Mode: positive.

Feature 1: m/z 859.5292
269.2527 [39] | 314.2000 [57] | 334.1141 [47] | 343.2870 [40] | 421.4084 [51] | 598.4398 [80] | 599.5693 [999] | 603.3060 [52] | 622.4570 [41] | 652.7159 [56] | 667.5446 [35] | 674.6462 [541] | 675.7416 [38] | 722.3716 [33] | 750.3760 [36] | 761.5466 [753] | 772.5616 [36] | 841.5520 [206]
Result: Ion formula probably C45H80O13P+. A better scan would help confirm this. RT 43.4 min.

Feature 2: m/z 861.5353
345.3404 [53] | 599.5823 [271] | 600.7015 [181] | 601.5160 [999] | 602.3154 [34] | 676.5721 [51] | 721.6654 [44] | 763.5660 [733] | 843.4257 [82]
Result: Ion formula probably C45H80O13P+. What was isolated is the M+2 isotope of that ion. RT 43.5 min.

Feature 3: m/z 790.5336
91.0540 [162] C7H7+ | 95.0854 [229] C7H11+ | 105.0696 [200] C8H9+ | 117.0697 [211] C9H9+ | 119.0853 [185] C9H11+ | 131.0852 [227] C10H11+ | 143.0853 [167] C11H11+ | 157.1010 [167] C12H13+ | 169.1007 [185] C13H13+ | 171.1167 [165] C13H15+ | 184.0730 [262] C5H15NO4P+ | 267.2099 [283] C20H27+ | 291.2102 [199] C22H27+ | 309.2209 [431] C22H29O+ | 341.3039 [834] C21H41O3+ | 365.2464 [490] C25H33O2+ | 649.5179 [999] C43H69O4+ (C2H8NO4P lost) | 790.5344 [278] C45H77NO8P+ precursor
Result: Ion formula probably C45H77NO8P+. Estimated probability 0.86. RT 43.2 min.

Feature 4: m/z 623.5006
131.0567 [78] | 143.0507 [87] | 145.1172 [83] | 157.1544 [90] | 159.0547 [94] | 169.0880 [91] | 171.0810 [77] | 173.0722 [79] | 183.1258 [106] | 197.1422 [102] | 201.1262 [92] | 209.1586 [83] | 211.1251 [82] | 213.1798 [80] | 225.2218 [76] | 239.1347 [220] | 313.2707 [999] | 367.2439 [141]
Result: The ion is C41H67O4+. A better scan would help confirm this. RT 43.2 min.

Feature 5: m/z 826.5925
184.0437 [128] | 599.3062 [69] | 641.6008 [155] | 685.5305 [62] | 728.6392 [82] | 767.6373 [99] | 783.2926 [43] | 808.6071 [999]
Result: The ion is C46H85NO9P+. A better scan would help confirm this. Much of the strong signal is not assigned to this ion. RT 43.0 min.

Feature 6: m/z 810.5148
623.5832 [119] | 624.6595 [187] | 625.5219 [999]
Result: Ion formula probably C44H75NO10P+. What was isolated is the M+2 isotope of that ion. RT 43.1 min.

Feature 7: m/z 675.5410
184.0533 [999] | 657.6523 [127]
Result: Ion formula probably C37H76N2O6P+. A better scan would help confirm this. RT 42.8 min.

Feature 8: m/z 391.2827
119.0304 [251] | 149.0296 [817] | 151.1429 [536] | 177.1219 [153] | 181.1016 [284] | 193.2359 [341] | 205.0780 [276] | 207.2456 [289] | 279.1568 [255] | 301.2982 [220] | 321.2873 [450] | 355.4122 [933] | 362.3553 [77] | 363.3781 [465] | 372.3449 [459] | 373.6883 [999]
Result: Ion formula probably C24H39O4+. A better scan would help confirm this. RT 43.2 min.

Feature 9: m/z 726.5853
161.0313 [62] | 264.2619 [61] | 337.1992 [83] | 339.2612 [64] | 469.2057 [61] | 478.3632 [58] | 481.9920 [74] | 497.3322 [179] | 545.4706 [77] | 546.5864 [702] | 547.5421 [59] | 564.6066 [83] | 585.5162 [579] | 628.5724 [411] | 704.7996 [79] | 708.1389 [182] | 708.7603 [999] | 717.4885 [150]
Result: The ion is C42H80NO8+. A better scan would help confirm this. RT 42.9 min.

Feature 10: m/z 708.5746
262.1820 [516] | 264.2314 [35] | 516.6121 [34] | 528.5343 [999] C33H70NO3+ (C9H8O4 lost) | 530.6534 [109] | 546.5309 [374]
Result: Probably HexCer 36:2;O2, C42H79NO8, as [M+H-H2O]+. A better scan would help confirm this. Estimated probability 0.70. RT 42.9 min.

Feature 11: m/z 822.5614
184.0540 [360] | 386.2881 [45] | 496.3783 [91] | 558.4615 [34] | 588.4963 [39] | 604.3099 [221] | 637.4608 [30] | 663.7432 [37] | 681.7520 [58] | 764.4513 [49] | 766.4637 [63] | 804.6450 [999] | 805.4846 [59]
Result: Ion formula probably C46H81NO9P+. A better scan would help confirm this. Much of the strong signal is not assigned to this ion. RT 43.1 min.

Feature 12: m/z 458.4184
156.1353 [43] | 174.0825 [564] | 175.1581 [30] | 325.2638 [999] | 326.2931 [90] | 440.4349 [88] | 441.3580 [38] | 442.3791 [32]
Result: The ion is C27H56NO4+. A better scan would help confirm this. Much of the strong signal is not assigned to this ion. RT 42.9 min.

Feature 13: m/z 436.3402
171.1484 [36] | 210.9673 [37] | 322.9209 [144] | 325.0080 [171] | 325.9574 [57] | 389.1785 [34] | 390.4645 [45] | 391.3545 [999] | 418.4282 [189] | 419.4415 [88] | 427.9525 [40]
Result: Ion formula probably C26H46NO4+. Much of the strong signal is not assigned to this ion. RT 43.4 min.

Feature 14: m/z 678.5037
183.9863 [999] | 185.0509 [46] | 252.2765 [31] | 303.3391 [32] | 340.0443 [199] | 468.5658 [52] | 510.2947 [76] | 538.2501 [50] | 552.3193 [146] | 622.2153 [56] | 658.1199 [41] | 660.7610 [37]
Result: Ion formula probably C36H73NO8P+. A better scan would help confirm this. RT 43.2 min.

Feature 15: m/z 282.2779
95.0854 [114] C7H11+ (C11H25NO lost) | 97.1010 [167] C7H13+ (C11H23NO lost) | 100.0755 [76] C5H10NO+ (C13H26 lost) | 109.1010 [92] C8H13+ (C10H23NO lost) | 111.0803 [67] C7H11O+ (C11H25N lost) | 111.1167 [121] C8H15+ (C10H21NO lost) | 114.0911 [121] C6H12NO+ (C12H24 lost) | 121.1009 [88] C9H13+ (C9H23NO lost) | 123.1165 [63] C9H15+ (C9H21NO lost) | 128.1067 [96] C7H14NO+ (C11H22 lost) | 135.1166 [129] C10H15+ (C8H21NO lost) | 142.1223 [70] C8H16NO+ (C10H20 lost) | 149.1321 [113] C11H17+ (C7H19NO lost) | 163.1477 [84] | 177.1634 [58] | 247.2414 [373] C18H31+ (H2O + NH3 lost) | 265.2520 [331] C18H33O+ (NH3 lost) | 282.2786 [999] C18H36NO+ precursor
Result: Tentatively the lipid FA 18:1 amide (C18H35NO, [M+H]+). Estimated probability 0.53. RT 43.6 min.

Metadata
Source: Mus musculus
MS platform: LTQ Orbitrap Velos
Method: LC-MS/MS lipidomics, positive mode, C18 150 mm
Treatment: wild-type West Nile virus
Material: brain cortex
Extract: MPLEx chloroform/methanol, lipid phase
Strain: C57BL/6J
Time: 2 days
Study: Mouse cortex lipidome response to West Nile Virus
